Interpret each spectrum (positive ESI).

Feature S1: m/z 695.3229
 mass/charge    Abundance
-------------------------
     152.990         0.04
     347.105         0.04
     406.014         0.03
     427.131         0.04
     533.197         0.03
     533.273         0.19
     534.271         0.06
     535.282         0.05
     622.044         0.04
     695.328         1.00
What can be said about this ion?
Ion formula probably C33H52NaO14+. A better scan would help confirm this. Observed at 305 s.

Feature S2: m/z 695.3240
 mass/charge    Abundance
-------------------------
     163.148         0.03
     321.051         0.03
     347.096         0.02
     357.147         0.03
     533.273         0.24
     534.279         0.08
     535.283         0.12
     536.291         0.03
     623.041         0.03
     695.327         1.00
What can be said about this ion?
Ion formula probably C33H52NaO14+. Estimated probability 0.61. Observed at 312 s.
Assigned peaks: 163.148: C12H19+; 347.096: C12H20NaO10+; 533.273: C27H42NaO9+; 534.279: C27H43NaO9+•; 695.327: C33H52NaO14+ (precursor)

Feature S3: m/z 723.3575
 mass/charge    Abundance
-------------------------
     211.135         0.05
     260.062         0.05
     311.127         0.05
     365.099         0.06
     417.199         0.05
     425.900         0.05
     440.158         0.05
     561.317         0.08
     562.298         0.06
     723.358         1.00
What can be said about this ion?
Ion formula probably C35H56NaO14+. A better scan would help confirm this. Observed at 326 s.

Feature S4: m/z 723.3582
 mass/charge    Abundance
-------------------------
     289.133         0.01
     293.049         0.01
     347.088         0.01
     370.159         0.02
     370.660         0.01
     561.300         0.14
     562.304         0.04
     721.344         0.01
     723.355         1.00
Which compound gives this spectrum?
Ion formula probably C36H52N4NaO10+. Observed at 330 s.

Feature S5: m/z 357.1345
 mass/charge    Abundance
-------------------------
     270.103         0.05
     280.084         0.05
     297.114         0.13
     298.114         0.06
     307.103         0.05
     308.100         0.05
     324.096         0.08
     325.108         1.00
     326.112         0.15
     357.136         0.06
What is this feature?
Ion formula probably C20H21O6+. A better scan would help confirm this. Estimated probability 0.73. Observed at 341 s.
Assigned peaks: 325.108: C19H17O5+; 357.136: C20H21O6+ (precursor)

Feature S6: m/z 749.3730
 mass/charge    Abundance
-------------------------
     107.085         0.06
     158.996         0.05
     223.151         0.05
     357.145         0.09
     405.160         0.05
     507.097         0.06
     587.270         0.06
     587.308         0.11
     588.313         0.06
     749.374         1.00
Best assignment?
Ion formula probably C37H58NaO14+. A better scan would help confirm this. Estimated probability 0.73. Observed at 346 s.
Assigned peaks: 107.085: C8H11+; 587.270: C28H43O13+; 587.308: C29H47O12+; 749.374: C37H58NaO14+ (precursor)

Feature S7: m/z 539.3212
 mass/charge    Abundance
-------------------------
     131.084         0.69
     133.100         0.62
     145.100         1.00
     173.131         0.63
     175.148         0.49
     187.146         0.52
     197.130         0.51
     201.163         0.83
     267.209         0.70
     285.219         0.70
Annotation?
No confident match or formula. Observed at 354 s.

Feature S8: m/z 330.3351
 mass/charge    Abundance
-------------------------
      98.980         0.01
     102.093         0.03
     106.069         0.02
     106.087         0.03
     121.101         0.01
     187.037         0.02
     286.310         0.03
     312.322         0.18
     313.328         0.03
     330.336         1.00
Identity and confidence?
Composition C20H44NO2+; not identified further. Observed at 364 s.

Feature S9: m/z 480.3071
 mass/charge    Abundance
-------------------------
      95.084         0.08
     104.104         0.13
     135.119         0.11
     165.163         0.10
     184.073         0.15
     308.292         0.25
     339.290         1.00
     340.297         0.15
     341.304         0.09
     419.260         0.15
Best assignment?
Ion formula probably C23H47NO7P+. Likely class: Glycerophospholipids. Estimated probability 0.75. Observed at 367 s.
Assigned peaks: 165.163: C12H21+; 184.073: C5H15NO4P+; 339.290: C21H39O3+

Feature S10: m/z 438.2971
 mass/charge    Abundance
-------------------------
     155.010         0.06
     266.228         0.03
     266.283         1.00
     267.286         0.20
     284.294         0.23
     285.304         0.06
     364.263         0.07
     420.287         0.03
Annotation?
Composition C21H45NO6P+; not identified further. Observed at 368 s.

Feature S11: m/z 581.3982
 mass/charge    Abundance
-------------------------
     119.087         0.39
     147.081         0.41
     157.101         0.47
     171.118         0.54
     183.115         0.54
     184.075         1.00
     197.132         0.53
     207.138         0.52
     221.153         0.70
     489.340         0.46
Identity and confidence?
By mass alone: 157.101 C12H13+. Observed at 388 s.

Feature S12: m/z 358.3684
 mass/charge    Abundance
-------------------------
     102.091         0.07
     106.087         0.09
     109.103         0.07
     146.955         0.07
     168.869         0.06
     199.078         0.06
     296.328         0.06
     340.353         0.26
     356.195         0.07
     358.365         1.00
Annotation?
By mass alone: 106.087 C4H12NO2+. Observed at 401 s.

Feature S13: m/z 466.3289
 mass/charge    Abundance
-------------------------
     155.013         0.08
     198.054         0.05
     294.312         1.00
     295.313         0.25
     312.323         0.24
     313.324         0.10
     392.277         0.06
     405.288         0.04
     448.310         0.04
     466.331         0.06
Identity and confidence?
Ion formula probably C23H49NO6P+. A better scan would help confirm this. Observed at 404 s.

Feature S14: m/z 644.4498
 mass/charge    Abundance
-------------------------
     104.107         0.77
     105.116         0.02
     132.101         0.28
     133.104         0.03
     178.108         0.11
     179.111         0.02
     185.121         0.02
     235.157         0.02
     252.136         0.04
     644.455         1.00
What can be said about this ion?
[M+H]+ of C38H61NO7; a weak lead is CCC=CCC=CCC=CCC=CCC=CCC=CCC=CCCCCCC(=O)OCC(O)COC(OCC[N+](C)(C)C)C(=O)[O-] or something close to it. A better scan would help confirm this. Estimated probability 0.64. Observed at 423 s.
Assigned peaks: 104.107: C5H14NO+; 132.101: C6H14NO2+; 178.108: C7H16NO4+; 644.455: C38H62NO7+ (precursor)
Possible structures for C38H61NO7 [M+H]+ (probability): CCC=CCC=CCC=CCC=CCC=CCC=CCC=CCCCCCC(=O)OCC(O)COC(OCC[N+](C)(C)C)C(=O)[O-] (0.64); not listed (0.36)

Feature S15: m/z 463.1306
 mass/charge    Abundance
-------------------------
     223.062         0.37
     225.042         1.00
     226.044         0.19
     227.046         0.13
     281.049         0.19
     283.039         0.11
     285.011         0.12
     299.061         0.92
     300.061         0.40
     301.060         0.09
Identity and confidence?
Unassigned. Observed at 428 s.

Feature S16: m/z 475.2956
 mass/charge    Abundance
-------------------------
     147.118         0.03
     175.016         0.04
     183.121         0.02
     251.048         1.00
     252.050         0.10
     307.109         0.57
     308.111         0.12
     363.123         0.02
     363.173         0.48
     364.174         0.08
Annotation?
Ion C28H44O4P+, likely [M+H]+ of C28H43O4P; structure open. Estimated probability 0.88. Observed at 429 s.
Assigned peaks: 175.016: C6H8O4P+; 251.048: C12H12O4P+; 307.109: C16H20O4P+; 363.173: C20H28O4P+
Possible structures for C28H43O4P [M+H]+ (probability): bis(2,4-ditert-butylphenyl) hydrogen phosphate, CC(C)(C)c1ccc(OP(=O)(O)Oc2ccc(C(C)(C)C)cc2C(C)(C)C)c(C(C)(C)C)c1 (0.30); bis(2,6-ditert-butylphenyl) hydrogen phosphate, CC(C)(C)c1cccc(C(C)(C)C)c1OP(=O)(O)Oc1c(C(C)(C)C)cccc1C(C)(C)C (0.07); CC(C)(C)CC(C)(C)c1ccc(OP(=O)(O)Oc2ccc(C(C)(C)CC(C)(C)C)cc2)cc1 (0.04); bis(3,5-ditert-butylphenyl) hydrogen phosphate, CC(C)(C)c1cc(OP(=O)(O)Oc2cc(C(C)(C)C)cc(C(C)(C)C)c2)cc(C(C)(C)C)c1 (0.03); not listed (0.56)

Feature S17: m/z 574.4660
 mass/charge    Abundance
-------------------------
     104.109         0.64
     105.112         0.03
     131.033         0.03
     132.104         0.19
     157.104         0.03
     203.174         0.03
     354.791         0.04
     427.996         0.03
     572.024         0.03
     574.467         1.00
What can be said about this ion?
Ion formula probably C32H64NO7+. A better scan would help confirm this. Observed at 490 s.

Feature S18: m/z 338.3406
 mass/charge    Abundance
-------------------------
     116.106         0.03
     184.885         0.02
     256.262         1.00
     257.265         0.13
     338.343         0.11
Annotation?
Composition C22H44NO+; not identified further. A better scan would help confirm this. Observed at 498 s.

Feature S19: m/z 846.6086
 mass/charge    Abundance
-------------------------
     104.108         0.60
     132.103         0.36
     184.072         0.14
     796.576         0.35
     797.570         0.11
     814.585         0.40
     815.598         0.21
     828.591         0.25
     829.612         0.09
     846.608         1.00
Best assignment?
No confident match or formula. Observed at 501 s.

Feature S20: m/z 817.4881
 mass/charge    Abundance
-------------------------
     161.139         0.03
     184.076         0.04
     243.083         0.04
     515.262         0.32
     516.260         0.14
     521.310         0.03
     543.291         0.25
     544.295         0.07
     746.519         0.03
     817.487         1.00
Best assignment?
Unknown. Observed at 504 s.

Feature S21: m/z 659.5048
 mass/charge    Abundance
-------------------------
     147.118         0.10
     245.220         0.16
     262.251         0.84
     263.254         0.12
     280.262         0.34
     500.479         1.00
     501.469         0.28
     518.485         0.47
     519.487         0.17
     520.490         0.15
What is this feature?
Neutral losses: C2H8NO4P to 518.485. By mass alone: 147.118 C11H15+. Observed at 524 s.

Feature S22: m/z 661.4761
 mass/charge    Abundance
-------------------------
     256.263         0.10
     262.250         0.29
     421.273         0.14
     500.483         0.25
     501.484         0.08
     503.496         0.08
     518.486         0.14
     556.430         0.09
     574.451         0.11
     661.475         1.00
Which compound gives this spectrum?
Ion formula probably C36H66N2NaO7+. A better scan would help confirm this. Observed at 534 s.

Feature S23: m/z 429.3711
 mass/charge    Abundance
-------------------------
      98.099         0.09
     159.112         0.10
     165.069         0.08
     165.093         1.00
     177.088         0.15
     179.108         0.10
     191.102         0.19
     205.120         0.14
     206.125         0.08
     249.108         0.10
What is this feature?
Ion formula probably C29H49O2+. A better scan would help confirm this. Much of the strong signal is not assigned to this ion. Observed at 547 s.

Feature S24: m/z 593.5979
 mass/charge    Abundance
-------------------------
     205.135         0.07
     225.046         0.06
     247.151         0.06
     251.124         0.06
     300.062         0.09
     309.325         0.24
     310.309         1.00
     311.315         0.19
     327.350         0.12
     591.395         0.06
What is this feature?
Ion formula probably C38H77N2O2+. Observed at 570 s.

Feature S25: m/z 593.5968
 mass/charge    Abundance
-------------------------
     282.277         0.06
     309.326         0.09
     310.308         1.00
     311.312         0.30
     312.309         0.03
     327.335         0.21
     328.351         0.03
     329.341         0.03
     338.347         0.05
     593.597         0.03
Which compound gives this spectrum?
Ion formula probably C38H77N2O2+. A better scan would help confirm this. Observed at 579 s.

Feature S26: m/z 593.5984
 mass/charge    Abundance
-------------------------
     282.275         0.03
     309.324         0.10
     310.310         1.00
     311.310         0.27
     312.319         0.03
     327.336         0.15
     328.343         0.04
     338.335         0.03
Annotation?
Ion C38H77N2O2+, likely [M+H]+ of C38H76N2O2; structure open. A better scan would help confirm this. Estimated probability 0.79. Observed at 580 s.
Assigned peaks: 310.310: C20H40NO+; 327.336: C20H43N2O+
Possible structures for C38H76N2O2 [M+H]+ (probability): CCCCCCCCCCCCCCCCCC(=O)NCCNC(=O)CCCCCCCCCCCCCCCCC (0.28); CC(C)CCCCCCCCCCCCCCC(=O)NCCNC(=O)CCCCCCCCCCCCCCC(C)C (0.06); not listed (0.66)

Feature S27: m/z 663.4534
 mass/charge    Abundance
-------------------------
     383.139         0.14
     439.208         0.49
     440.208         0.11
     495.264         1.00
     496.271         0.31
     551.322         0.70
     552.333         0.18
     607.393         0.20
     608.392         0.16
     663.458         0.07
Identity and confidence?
Composition C42H64O4P+; not identified further. Observed at 615 s.

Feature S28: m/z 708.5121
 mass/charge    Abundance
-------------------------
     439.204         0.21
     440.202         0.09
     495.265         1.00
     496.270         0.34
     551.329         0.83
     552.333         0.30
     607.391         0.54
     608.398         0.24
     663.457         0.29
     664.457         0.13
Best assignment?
Tentative formulas, best first: C44H71NO4P+ (score 0.16, explains 59%). Observed at 617 s.

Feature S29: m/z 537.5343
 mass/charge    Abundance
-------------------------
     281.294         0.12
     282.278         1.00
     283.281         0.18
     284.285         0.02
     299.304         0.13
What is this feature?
[M+H]+ of C34H68N2O2; a weak lead is N-[2-(hexadecanoylamino)ethyl]hexadecanamide, CCCCCCCCCCCCCCCC(=O)NCCNC(=O)CCCCCCCCCCCCCCC or something close to it. Estimated probability 0.68. Observed at 627 s.
Assigned peaks: 282.278: C18H36NO+
Possible structures for C34H68N2O2 [M+H]+ (probability): N-[2-(hexadecanoylamino)ethyl]hexadecanamide, CCCCCCCCCCCCCCCC(=O)NCCNC(=O)CCCCCCCCCCCCCCC (0.68); not listed (0.32)

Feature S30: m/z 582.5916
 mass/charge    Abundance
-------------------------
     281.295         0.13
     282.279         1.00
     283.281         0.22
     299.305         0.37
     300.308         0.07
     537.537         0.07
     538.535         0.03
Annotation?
Ion C36H76N3O2+, likely [M+NH4]+ of C36H72N2O2; structure open. Estimated probability 0.70. Observed at 627 s.
Assigned peaks: 281.295: C18H37N2+; 282.279: C18H36NO+; 299.305: C18H39N2O+; 537.537: C34H69N2O2+
Possible structures for C36H72N2O2 [M+NH4]+ (probability): N-[2-(hexadecanoylamino)ethyl]octadecanamide, CCCCCCCCCCCCCCCCCC(=O)NCCNC(=O)CCCCCCCCCCCCCCC (0.48); not listed (0.52)

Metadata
Study organism: Coral
Acquired on: Q Exactive
Study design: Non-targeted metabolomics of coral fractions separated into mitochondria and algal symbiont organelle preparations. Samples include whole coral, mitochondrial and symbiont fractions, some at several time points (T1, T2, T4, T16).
Data set: Coral Organelles
Tags: Coral, non-targted metabolomics
